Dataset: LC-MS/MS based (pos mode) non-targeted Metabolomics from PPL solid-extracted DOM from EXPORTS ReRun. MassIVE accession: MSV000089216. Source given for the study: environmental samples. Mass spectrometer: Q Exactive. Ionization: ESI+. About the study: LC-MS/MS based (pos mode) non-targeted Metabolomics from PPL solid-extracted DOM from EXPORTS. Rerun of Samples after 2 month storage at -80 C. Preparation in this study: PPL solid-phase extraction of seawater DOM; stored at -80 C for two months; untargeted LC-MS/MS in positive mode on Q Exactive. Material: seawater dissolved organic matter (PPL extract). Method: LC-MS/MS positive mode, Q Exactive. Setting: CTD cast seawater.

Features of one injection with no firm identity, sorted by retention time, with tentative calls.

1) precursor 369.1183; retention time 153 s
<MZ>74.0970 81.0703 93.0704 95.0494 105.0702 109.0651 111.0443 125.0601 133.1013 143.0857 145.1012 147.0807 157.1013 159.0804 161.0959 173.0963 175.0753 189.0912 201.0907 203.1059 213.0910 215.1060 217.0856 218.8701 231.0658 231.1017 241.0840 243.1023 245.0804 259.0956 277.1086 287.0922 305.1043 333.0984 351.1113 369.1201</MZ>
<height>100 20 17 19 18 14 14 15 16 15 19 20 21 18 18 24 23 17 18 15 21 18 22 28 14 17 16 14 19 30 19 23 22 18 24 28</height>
<label>"" "C6H9+" "C7H9+" "C6H7O+" "C8H9+" "C7H9O+" "C6H7O2+" "C7H9O2+" "C10H13+" "C11H11+" "C11H13+" "C10H11O+" "C12H13+" "C11H11O+" "C11H13O+" "C12H13O+" "C11H11O2+" "C12H13O2+" "C13H13O2+" "" "C14H13O2+" "" "C13H13O3+" "" "C13H11O4+" "C14H15O3+" "" "C15H15O3+" "" "" "C15H17O5+ (C2H4O4 lost)" "C16H15O5+ (CH6O4 lost)" "" "C17H17O7+ (2 H2O lost)" "" "precursor"</label>
Annotation: Likely formula C17H20O9 ([M+H]+, ion C17H21O9+).

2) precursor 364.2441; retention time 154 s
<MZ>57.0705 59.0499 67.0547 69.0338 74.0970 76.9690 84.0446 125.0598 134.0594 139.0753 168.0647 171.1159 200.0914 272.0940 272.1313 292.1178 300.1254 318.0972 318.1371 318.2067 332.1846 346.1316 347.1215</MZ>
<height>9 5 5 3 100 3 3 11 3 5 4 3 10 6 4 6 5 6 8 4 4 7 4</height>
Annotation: Low-mass fragments fit 125.0598 C7H9O2+, 74.0970 C4H12N+, 57.0705 C4H9+. Candidate ion formulas, none certain: C16H34N3O6+ (45% of fragment height). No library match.

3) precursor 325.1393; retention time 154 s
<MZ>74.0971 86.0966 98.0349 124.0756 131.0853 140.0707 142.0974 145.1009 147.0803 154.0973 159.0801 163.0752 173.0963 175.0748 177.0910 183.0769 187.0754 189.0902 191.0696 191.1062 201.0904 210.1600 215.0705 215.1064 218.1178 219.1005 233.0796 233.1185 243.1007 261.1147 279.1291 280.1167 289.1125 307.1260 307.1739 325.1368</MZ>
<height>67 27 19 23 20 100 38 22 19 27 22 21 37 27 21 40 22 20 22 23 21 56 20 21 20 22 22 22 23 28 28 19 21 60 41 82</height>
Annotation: Low-mass fragments fit 140.0707 C7H10NO2+, 124.0756 C7H10NO+, 98.0349 C3H4N3O+, 86.0966 C5H12N+, 74.0971 C4H12N+. No formula scored well. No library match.

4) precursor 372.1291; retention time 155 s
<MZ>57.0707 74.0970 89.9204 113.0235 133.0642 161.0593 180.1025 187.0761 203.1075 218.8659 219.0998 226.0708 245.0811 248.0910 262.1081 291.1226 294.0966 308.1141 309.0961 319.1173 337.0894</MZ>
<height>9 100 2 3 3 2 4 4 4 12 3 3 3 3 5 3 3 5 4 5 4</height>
<label>"C4H9+" "" "" "" "" "" "" "" "" "" "" "" "" "" "C14H16NO4+" "" "" "C15H18NO6+ (CH2O2 + H2O lost)" "" "" ""</label>
Annotation: Tentative composition C16H22NO9+. This scan alone may not settle the call.

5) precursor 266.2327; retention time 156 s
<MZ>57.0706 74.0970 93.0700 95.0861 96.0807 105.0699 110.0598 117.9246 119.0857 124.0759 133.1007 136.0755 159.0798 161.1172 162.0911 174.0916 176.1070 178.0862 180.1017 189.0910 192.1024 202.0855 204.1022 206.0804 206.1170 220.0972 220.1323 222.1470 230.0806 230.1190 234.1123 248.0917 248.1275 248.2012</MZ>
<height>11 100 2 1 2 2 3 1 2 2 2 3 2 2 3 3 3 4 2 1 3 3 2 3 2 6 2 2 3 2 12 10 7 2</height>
<label>"C4H9+" "" "" "" "" "" "" "" "" "" "" "" "" "" "" "" "" "" "" "" "" "" "" "" "" "" "" "" "" "" "" "" "" ""</label>
Annotation: Tentative composition C13H32NO4+. This spectrum alone may not be enough to confirm it.

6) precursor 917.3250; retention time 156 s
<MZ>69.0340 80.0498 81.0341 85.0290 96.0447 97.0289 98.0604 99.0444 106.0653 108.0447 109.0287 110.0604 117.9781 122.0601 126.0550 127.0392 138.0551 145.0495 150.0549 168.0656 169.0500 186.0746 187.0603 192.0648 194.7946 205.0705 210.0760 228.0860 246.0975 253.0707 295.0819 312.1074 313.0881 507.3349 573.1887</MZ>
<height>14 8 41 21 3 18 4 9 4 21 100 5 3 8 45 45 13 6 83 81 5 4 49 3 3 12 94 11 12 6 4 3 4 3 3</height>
<label>"C4H5O+" "C5H6N+" "C5H5O+" "C4H5O2+" "" "C5H5O2+" "C5H8NO+" "C5H7O2+" "C7H8N+" "C6H6NO+" "C6H5O2+" "C6H8NO+" "" "C7H8NO+" "C6H8NO2+" "C6H7O3+" "C7H8NO2+" "C6H9O4+" "C8H8NO2+" "C8H10NO3+" "C8H9O4+" "" "C8H11O5+" "" "" "C8H13O6+" "C10H12NO4+" "" "C10H16NO6+" "C12H13O6+" "" "" "" "" ""</label>
Annotation: Tentative composition C36H57N2O25+.

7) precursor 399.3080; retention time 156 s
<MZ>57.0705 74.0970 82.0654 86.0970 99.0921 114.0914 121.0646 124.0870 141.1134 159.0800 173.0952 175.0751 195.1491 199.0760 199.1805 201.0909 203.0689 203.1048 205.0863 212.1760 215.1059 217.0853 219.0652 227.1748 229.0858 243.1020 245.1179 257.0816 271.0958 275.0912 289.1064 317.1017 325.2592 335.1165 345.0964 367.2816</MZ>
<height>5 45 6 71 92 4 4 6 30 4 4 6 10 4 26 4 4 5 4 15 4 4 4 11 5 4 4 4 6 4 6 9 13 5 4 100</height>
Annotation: Precursor loses CH4O to 367.2816. Low-mass fragments fit 141.1134 C6H13N4+, 124.0870 C6H10N3+, 99.0921 C5H11N2+, 86.0970 C5H12N+, 82.0654 C5H8N+, 74.0970 C4H12N+. Candidate ion formulas, none certain: C19H39N6O3+ (72% of fragment height). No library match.

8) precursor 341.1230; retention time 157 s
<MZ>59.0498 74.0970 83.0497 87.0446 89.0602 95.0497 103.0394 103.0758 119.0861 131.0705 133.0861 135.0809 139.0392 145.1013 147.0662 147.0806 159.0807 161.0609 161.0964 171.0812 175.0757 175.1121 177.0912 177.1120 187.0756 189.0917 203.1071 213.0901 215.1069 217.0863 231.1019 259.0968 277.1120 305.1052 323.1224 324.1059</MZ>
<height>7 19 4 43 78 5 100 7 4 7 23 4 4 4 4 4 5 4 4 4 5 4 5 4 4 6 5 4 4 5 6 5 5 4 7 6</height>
<label>"C3H7O+" "" "" "C4H7O2+" "C4H9O2+" "C6H7O+" "C4H7O3+" "C5H11O2+" "C9H11+" "C6H11O3+" "C6H13O3+" "C9H11O+" "C7H7O3+" "C11H13+" "" "" "C11H11O+" "C10H9O2+" "C11H13O+" "C12H11O+" "C11H11O2+" "" "C11H13O2+" "" "C12H11O2+" "C12H13O2+" "C13H15O2+" "" "" "C13H13O3+" "C14H15O3+" "C15H15O4+ (CH6O4 lost)" "" "" "" ""</label>
Annotation: Likely formula C16H20O8 ([M+H]+, ion C16H21O8+).

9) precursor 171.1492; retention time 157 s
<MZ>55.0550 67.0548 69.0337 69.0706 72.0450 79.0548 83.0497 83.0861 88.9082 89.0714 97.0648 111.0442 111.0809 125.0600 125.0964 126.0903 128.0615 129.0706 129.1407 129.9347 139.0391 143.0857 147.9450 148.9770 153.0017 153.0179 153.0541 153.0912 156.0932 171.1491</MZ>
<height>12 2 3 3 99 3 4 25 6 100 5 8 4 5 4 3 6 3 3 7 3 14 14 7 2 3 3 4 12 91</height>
<label>"C4H7+" "" "" "" "C3H6NO+ (C6H13N lost)" "" "C5H7O+ (C4H12N2 lost)" "C6H11+ (C3H8N2O lost)" "" "C3H9N2O+ (C6H10 lost)" "C6H9O+ (C3H10N2 lost)" "" "C7H11O+ (C2H8N2 lost)" "" "" "" "" "" "" "" "" "" "" "" "" "" "" "" "" "precursor"</label>
Annotation: [M+H]+ of C9H18N2O; best candidate, uncertain: 3-Cyclohexyl-1,1-dimethylurea, CN(C)C(=O)NC1CCCCC1.
Candidates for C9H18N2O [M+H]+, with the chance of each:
- 3-Cyclohexyl-1,1-dimethylurea, CN(C)C(=O)NC1CCCCC1: 0.53
- something else: 0.47

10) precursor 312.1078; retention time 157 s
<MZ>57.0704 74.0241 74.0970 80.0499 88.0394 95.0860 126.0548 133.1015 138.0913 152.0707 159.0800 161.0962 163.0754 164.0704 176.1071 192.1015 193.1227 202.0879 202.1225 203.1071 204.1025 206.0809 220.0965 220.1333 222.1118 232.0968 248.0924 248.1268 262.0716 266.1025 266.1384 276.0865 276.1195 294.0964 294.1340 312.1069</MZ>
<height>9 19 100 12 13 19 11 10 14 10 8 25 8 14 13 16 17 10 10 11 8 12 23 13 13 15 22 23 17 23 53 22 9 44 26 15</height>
<label>"C4H9+" "C2H4NO2+" "C4H12N+" "C5H6N+" "C3H6NO2+" "C7H11+" "C6H8NO2+" "C10H13+" "C8H12NO+" "C8H10NO2+" "C11H11O+" "C11H13O+" "C10H11O2+" "C9H10NO2+" "C11H14NO+" "C11H14NO2+" "C12H17O2+" "" "" "C13H15O2+" "C12H14NO2+" "C11H12NO3+" "C12H14NO3+ (C2H4O4 lost)" "" "" "C13H14NO3+ (CH4O4 lost)" "C13H14NO4+ (CH2O2 + H2O lost)" "" "C13H12NO5+ (CH6O2 lost)" "C13H16NO5+ (CH2O2 lost)" "" "C14H14NO5+ (2 H2O lost)" "" "" "" "precursor"</label>
Annotation: Likely formula C14H17NO7 ([M+H]+, ion C14H18NO7+).

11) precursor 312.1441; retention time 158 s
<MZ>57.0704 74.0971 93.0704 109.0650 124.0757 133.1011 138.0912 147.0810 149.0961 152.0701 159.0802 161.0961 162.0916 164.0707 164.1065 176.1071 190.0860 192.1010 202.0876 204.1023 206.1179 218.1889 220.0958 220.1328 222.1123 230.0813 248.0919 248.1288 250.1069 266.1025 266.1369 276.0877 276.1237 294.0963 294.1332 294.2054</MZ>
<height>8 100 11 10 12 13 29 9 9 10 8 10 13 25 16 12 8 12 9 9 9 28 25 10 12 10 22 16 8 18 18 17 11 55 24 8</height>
<label>"C4H9+" "C4H12N+" "C7H9+" "C7H9O+" "C7H10NO+" "C10H13+" "C8H12NO+" "C10H11O+" "C10H13O+" "C8H10NO2+" "C11H11O+" "C11H13O+" "C10H12NO+" "C9H10NO2+" "C10H14NO+" "C11H14NO+" "C11H12NO2+" "" "C12H12NO2+" "C12H14NO2+" "C12H16NO2+" "" "" "" "C12H16NO3+ (C3H6O3 lost)" "C13H12NO3+ (C2H10O3 lost)" "C13H14NO4+ (C2H8O2 lost)" "C14H18NO3+ (CH2O2 + H2O lost)" "" "C13H16NO5+ (C2H6O lost)" "" "" "C15H18NO4+ (2 H2O lost)" "" "" ""</label>
Annotation: Likely formula C15H21NO6 ([M+H]+, ion C15H22NO6+).

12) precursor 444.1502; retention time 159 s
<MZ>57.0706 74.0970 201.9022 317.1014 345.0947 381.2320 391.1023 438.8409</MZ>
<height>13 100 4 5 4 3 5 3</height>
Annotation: Low-mass fragments fit 74.0970 C4H12N+. No formula scored well. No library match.

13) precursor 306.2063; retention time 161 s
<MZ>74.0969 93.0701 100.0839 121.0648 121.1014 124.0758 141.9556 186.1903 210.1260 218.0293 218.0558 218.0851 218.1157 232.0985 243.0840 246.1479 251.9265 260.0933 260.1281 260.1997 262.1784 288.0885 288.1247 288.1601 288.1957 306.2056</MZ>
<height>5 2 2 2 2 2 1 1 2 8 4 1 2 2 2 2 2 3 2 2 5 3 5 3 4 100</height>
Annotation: Tentative composition C18H28NO3+.

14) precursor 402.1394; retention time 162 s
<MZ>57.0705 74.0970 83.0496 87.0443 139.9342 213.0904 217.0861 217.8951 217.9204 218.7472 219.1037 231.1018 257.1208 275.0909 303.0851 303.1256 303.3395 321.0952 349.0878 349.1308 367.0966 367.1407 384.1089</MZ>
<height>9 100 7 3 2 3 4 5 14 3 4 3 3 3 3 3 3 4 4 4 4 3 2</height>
<label>"C4H9+" "" "C5H7O+" "" "" "" "C13H13O3+" "" "" "" "" "" "" "" "" "" "" "" "" "" "" "" ""</label>
Annotation: Tentative composition C17H24NO10+. This ion alone may not settle the call.

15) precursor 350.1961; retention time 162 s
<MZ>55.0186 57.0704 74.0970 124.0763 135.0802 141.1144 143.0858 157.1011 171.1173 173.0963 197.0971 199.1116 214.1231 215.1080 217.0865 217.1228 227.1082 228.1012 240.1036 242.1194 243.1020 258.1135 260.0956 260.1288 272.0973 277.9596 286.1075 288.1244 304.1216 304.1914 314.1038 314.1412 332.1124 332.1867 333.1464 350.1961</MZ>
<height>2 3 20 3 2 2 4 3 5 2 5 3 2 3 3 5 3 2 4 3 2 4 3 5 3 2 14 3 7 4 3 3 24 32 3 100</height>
<label>"C3H3O+" "C4H9+" "C4H12N+" "C7H10NO+" "C9H11O+" "" "C11H11+" "C12H13+" "C13H15+" "C12H13O+" "" "C14H15O+" "C14H16NO+" "C14H15O2+" "C13H13O3+" "C14H17O2+" "" "" "" "" "" "" "" "C15H18NO3+ (C4H10O2 lost)" "" "" "" "C16H18NO4+ (C3H10O lost)" "" "C18H26NO3+ (CH2O2 lost)" "" "" "" "C19H26NO4+ (H2O lost)" "" "precursor"</label>
Annotation: Tentative composition C19H28NO5+.

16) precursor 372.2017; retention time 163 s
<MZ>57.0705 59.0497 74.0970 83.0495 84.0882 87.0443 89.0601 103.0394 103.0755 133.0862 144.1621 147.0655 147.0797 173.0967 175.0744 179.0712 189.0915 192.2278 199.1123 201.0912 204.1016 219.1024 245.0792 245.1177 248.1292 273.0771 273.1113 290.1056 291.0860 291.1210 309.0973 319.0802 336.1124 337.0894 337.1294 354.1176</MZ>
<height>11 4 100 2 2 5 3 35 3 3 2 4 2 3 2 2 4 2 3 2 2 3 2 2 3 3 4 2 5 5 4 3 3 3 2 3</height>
<label>"C4H9+" "" "" "" "" "C4H7O2+" "" "C4H7O3+" "" "" "" "C6H11O4+" "" "" "" "" "" "" "" "" "" "" "" "" "" "" "" "" "" "" "" "" "" "" "" ""</label>
Annotation: Tentative composition C18H30NO7+.
